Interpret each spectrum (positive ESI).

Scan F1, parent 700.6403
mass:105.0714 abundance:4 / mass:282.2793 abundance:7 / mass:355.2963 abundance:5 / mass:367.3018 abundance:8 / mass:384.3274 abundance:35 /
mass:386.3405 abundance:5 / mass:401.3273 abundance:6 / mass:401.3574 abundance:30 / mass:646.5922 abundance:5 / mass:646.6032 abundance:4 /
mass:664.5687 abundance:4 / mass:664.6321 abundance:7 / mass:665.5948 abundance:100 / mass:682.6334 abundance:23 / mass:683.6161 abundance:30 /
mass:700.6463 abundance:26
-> Best ion formula, uncertain: C44H82N3O3+. Retention 12.9 min.
Peaks:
  m/z 282.2793 C18H36NO+
  m/z 355.2963 C20H39N2O3+
  m/z 367.3018 C26H39O+
  m/z 384.3274 C26H42NO+
  m/z 386.3405 C26H44NO+
  m/z 665.5948 C44H77N2O2+ loss of H2O + NH3

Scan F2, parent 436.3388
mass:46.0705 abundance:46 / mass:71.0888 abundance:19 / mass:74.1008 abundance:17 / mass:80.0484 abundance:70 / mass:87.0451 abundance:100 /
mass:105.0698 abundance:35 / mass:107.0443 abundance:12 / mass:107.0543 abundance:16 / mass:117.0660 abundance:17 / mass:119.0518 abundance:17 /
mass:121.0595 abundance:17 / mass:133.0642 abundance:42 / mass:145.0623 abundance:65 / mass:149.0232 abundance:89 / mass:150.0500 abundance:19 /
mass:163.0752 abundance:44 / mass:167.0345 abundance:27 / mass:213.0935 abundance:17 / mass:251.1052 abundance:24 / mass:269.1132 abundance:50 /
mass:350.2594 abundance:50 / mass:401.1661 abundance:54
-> Fragments with one fitting formula: 105.0698 C8H9+, 87.0451 C4H7O2+. No formula scored well. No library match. Retention 12.9 min.

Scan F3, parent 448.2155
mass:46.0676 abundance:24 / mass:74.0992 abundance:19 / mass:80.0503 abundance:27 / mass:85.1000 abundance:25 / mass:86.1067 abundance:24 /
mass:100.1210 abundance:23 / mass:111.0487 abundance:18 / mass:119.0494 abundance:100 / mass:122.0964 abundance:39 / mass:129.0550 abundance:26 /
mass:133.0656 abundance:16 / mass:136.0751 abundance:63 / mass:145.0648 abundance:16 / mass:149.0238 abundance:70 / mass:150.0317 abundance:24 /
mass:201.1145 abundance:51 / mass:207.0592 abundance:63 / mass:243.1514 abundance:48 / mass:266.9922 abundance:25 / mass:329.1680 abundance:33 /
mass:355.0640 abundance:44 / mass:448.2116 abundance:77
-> Fragments with one fitting formula: 129.0550 C6H9O3+, 122.0964 C8H12N+, 80.0503 C5H6N+. No formula scored well. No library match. Retention 12.9 min.

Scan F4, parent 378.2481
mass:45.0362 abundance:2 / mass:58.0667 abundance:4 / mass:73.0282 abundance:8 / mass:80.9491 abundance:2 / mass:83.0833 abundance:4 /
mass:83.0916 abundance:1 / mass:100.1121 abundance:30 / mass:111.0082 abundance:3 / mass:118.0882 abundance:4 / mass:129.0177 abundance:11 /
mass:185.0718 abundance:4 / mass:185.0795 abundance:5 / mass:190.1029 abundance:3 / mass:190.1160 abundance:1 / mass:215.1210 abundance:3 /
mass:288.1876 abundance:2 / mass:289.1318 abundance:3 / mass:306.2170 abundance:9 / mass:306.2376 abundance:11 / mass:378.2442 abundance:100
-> Fragments with one fitting formula: 111.0082 C5H3O3+, 100.1121 C6H14N+, 73.0282 C3H5O2+. No formula scored well. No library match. Retention 12.9 min.

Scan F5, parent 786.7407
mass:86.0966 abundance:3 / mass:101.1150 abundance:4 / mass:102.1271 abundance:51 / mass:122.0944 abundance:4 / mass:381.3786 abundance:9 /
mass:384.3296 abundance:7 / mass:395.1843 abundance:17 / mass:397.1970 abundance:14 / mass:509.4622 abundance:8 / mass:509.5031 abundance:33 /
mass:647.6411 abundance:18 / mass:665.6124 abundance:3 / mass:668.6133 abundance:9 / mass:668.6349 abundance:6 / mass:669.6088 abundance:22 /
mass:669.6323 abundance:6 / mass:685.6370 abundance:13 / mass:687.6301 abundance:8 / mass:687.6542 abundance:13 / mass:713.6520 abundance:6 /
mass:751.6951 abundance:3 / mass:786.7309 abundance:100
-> Fragments with one fitting formula: 102.1271 C6H16N+, 86.0966 C5H12N+. No formula scored well. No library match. Retention 12.9 min.

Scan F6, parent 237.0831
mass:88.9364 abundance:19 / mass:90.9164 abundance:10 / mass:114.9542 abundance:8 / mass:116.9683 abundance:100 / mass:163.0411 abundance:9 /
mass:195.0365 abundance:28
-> Likely calcium adduct ion: CaC8H21O3S+. Retention 12.9 min.

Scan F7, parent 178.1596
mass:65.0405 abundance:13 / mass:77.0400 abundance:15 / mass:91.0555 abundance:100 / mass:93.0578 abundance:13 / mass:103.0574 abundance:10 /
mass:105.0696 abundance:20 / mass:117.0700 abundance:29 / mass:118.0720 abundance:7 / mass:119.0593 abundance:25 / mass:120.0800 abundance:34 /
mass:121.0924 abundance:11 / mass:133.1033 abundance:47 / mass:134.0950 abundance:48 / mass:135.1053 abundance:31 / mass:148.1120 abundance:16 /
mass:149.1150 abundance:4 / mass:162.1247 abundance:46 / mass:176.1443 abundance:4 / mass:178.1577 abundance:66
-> Fragments with one fitting formula: 148.1120 C10H14N+, 120.0800 C8H10N+, 105.0696 C8H9+. No formula scored well. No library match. Retention 13.0 min.

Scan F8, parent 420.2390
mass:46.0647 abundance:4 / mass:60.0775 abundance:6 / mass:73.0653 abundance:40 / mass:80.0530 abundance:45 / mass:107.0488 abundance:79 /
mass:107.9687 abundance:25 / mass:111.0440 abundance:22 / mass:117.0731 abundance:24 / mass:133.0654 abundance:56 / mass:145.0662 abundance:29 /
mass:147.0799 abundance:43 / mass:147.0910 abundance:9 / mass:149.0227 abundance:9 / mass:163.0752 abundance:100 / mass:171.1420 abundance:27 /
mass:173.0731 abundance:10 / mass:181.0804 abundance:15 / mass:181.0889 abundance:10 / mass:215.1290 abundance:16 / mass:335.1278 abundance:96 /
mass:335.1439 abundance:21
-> Fragments with one fitting formula: 147.0910 C9H11N2+, 73.0653 C4H9O+. No formula scored well. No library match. Retention 13.0 min.

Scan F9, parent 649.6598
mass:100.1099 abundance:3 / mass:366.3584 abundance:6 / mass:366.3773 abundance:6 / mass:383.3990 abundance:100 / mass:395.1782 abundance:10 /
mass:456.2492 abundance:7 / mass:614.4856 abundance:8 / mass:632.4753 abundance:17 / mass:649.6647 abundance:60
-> Best ion formula, uncertain: C42H85N2O2+. This scan alone may not settle the call. Retention 13.0 min.
Peaks:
  m/z 383.3990 C24H51N2O+
  m/z 649.6647 C42H85N2O2+ precursor
Chance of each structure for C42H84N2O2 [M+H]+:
  N-[6-(octadecanoylamino)hexyl]octadecanamide, CCCCCCCCCCCCCCCCCC(=O)NCCCCCCNC(=O)CCCCCCCCCCCCCCCCC (0.28)
  N-[(5R)-5-(octadecanoylamino)hexyl]octadecanamide, CCCCCCCCCCCCCCCCCC(=O)NCCCCC(C)NC(=O)CCCCCCCCCCCCCCCCC (0.03)
  not listed (0.69)

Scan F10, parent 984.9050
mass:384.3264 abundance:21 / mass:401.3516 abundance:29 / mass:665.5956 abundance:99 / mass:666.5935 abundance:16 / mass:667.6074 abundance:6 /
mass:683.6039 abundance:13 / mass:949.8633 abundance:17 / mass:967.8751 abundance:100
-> Mass differences fit NH3 to 967.8751, H2O + NH3 to 949.8633. No formula scored well. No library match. Retention 13.0 min.

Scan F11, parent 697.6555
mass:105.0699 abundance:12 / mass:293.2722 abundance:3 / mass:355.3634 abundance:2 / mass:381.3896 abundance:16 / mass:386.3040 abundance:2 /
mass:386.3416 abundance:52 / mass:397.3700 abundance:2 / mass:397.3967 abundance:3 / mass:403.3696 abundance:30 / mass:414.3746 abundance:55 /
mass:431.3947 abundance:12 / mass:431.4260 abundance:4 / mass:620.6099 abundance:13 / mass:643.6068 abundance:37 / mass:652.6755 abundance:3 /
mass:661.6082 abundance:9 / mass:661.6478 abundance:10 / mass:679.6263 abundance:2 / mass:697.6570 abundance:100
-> C46H85N2O2+; most likely C46H84N2O2 as [M+H]+. No structure assigned. Retention 13.1 min.
Peaks:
  m/z 105.0699 C8H9+
  m/z 386.3416 C26H44NO+
  m/z 403.3696 C26H47N2O+
  m/z 414.3746 C28H48NO+
  m/z 431.4260 C30H55O+
  m/z 620.6099 C44H78N+ loss of C2H7NO2
  m/z 643.6068 C46H77N+•
  m/z 697.6570 C46H85N2O2+ precursor
Chance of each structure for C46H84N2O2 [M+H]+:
  CCCCCCCCCCCCCCCCCCCC(=O)NCc1cccc(CNC(=O)CCCCCCCCCCCCCCCCC)c1 (in silico) (0.16)
  not listed (0.84)

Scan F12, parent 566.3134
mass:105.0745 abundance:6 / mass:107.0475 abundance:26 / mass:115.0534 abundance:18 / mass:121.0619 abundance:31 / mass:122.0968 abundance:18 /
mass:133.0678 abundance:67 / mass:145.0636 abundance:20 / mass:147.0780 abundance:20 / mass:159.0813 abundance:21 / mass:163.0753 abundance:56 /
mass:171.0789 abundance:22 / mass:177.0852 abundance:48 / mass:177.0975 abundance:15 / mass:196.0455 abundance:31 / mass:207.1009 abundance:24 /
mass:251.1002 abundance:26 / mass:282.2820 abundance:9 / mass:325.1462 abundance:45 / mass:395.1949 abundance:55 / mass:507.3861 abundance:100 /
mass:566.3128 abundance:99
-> Fragments with one fitting formula: 122.0968 C8H12N+, 115.0534 C9H7+. No formula scored well. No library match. Retention 13.1 min.

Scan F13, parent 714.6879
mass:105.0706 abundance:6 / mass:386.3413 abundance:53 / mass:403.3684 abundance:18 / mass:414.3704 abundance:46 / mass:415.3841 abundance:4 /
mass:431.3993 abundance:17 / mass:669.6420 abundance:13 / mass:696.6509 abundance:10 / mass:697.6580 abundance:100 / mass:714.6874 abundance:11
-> C46H88N3O2+; most likely C46H84N2O2 as [M+NH4]+. No structure assigned. Retention 13.1 min.
Peaks:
  m/z 105.0706 C8H9+
  m/z 386.3413 C26H44NO+
  m/z 403.3684 C26H47N2O+
  m/z 414.3704 C28H48NO+
  m/z 431.3993 C28H51N2O+
  m/z 669.6420 C45H83NO2+•
  m/z 697.6580 C46H85N2O2+ loss of NH3
  m/z 714.6874 C46H88N3O2+ precursor
Chance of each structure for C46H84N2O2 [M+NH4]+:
  CCCCCCCCCCCCCCCCCCCC(=O)NCc1cccc(CNC(=O)CCCCCCCCCCCCCCCCC)c1 (in silico) (0.16)
  not listed (0.84)

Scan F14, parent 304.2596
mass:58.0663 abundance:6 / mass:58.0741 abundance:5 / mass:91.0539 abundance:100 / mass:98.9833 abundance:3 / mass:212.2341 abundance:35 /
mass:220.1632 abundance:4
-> Best ion formula, uncertain: C18H35NNaO+. Another ion of the same compound would help confirm this. Retention 13.1 min.
Peaks:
  m/z 91.0539 C7H7+

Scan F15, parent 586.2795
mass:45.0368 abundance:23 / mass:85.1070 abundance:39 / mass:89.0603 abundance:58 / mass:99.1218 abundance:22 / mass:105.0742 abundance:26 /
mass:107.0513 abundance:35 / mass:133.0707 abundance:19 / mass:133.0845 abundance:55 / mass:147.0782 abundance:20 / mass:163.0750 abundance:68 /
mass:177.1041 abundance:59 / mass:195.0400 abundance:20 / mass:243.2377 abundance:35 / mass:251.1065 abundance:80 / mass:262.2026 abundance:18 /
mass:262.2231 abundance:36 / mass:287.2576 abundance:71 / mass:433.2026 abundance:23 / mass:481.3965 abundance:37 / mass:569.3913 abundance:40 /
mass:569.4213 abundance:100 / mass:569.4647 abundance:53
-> Fragments with one fitting formula: 89.0603 C4H9O2+. No formula scored well. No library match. Retention 13.1 min.

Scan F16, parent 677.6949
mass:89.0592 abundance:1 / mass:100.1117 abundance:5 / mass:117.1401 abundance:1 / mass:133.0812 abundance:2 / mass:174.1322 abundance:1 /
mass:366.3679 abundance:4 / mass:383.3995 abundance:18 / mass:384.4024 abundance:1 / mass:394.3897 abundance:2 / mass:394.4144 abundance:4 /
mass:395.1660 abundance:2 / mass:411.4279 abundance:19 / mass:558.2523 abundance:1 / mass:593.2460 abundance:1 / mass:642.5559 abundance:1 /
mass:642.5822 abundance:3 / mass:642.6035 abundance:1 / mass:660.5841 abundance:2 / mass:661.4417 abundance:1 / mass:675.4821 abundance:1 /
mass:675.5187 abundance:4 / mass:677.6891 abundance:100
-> Best ion formula, uncertain: C44H89N2O2+. This scan alone may not settle the call. Retention 13.2 min.
Peaks:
  m/z 100.1117 C6H14N+
  m/z 383.3995 C24H51N2O+
  m/z 411.4279 C26H55N2O+
  m/z 677.6891 C44H89N2O2+ precursor

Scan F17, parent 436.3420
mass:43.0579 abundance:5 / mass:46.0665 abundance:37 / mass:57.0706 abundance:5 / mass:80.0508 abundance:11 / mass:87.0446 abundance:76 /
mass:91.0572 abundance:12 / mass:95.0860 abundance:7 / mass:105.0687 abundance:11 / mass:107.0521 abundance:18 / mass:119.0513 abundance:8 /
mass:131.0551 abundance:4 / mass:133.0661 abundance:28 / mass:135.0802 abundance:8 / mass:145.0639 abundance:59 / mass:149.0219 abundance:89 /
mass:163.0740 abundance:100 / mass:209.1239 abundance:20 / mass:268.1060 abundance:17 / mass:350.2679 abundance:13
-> Best ion formula, uncertain: C26H46NO4+. This spectrum alone may not be enough to confirm it. Retention 13.2 min.

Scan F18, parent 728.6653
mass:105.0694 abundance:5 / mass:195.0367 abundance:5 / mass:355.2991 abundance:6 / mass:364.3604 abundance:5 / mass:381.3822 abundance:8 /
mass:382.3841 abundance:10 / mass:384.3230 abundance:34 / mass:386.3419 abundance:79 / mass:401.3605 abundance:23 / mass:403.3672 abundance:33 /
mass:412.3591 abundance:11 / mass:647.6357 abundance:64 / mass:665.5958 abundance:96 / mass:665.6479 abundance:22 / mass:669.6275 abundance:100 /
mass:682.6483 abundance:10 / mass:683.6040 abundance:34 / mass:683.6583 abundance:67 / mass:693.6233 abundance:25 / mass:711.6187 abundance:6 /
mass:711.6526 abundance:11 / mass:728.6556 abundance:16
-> Mass differences fit C2H7N to 683.6040. Ranked ion formulas (unconfirmed): C46H86N3O3+ (score 0.46, explains 84%). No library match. Retention 13.2 min.

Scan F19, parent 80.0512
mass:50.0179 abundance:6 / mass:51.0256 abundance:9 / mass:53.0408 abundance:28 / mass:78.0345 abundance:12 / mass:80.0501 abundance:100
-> Composition C5H6N+; not identified further. Retention 13.2 min.

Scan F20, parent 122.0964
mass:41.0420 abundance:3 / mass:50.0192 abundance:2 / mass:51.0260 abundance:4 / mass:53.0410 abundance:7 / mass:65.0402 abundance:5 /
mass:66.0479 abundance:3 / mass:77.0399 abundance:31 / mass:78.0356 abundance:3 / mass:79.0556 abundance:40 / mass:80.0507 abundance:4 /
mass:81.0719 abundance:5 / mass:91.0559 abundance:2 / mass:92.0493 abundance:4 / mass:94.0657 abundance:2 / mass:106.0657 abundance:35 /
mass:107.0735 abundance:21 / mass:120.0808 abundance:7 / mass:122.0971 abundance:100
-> Best ion formula, uncertain: C8H12N+. This spectrum alone may not be enough to confirm it. Retention 13.2 min.

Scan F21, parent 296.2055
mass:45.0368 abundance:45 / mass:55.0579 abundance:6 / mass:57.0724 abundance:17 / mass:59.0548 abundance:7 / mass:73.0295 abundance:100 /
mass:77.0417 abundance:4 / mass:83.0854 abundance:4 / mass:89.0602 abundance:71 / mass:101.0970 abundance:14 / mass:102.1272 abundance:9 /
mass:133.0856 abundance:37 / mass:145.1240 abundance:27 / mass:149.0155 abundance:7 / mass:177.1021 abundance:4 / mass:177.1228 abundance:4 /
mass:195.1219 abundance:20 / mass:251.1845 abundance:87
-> Mass differences fit CH3NO to 251.1845. Fragments with one fitting formula: 102.1272 C6H16N+, 101.0970 C6H13O+, 89.0602 C4H9O2+. No formula scored well. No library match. Retention 13.2 min.

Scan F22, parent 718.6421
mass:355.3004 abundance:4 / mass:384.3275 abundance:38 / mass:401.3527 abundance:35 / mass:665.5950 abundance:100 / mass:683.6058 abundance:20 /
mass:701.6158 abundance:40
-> C44H84N3O4+; most likely C44H80N2O4 as [M+NH4]+. No structure assigned. Retention 13.2 min.
Peaks:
  m/z 384.3275 C26H42NO+
  m/z 401.3527 C26H45N2O+
  m/z 665.5950 C44H77N2O2+ loss of 2 H2O + NH3
  m/z 683.6058 C44H79N2O3+ loss of H2O + NH3
  m/z 701.6158 C44H81N2O4+ loss of NH3
Chance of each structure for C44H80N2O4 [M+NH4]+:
  CCCCCCC(O)CCCCCCCCCCC(=O)NCc1cccc(CNC(=O)CCCCCCCCCCC(O)CCCCCC)c1 (0.30)
  CCCCCCC(O)CCCCCCCCCCC(=O)NCc1ccc(CNC(=O)CCCCCCCCCCC(O)CCCCCC)cc1 (0.08)
  not listed (0.62)

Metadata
Source given for the study: unidentified soil organisms
Instrument: TripleTOF 5600
Sample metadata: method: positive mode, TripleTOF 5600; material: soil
Study: Nitrogen deposition soil samples
Repository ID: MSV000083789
